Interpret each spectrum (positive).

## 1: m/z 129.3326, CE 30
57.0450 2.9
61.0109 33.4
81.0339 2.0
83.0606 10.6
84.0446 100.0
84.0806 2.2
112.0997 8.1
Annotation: Unknown. tR 8.8 min.

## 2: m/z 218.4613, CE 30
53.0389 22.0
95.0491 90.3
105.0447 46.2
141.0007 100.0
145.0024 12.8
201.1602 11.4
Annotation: Unknown. tR 8.8 min.

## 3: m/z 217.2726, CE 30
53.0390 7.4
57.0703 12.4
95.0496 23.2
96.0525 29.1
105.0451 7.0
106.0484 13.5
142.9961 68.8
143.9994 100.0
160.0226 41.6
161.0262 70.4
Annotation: Not annotated. tR 8.9 min.

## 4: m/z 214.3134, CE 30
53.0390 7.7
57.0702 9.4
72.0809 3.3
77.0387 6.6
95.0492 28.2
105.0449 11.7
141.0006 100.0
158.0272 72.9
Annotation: Unknown. tR 8.9 min.

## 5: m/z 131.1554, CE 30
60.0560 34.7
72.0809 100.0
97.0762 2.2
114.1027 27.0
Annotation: Losses from the precursor: C3H9N to 72.0809. Small ions: 72.0809 C4H10N+. The spectrum may be mixed. tR 8.9 min.

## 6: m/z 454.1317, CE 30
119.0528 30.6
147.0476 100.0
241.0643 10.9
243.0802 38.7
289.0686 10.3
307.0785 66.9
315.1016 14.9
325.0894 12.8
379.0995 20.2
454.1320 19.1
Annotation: Losses from the precursor: C2H5NO2 to 379.0995, C5H7NO3 to 325.0894. Tentative formulas, best first: C16H28N3O8S2+ (96% of fragment height). tR 8.9 min.

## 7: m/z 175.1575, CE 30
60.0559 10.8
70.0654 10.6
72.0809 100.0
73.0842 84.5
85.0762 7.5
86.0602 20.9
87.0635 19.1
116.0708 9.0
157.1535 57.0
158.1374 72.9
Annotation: Small ions: 72.0809 C4H10N+, 70.0654 C4H8N+. The spectrum may be mixed. tR 9.0 min.

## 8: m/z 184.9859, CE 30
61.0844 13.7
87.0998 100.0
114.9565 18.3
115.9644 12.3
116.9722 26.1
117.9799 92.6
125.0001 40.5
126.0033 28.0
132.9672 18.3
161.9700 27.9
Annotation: Not annotated. The spectrum may be mixed. tR 9.7 min.

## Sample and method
Organism or sample type: Arabidopsis thaliana
MS platform: Thermo Q Exactive HF hybrid Orbitrap
Sample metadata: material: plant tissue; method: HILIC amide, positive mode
Dataset: Arabidopsis Nit1 knockout metabolomics
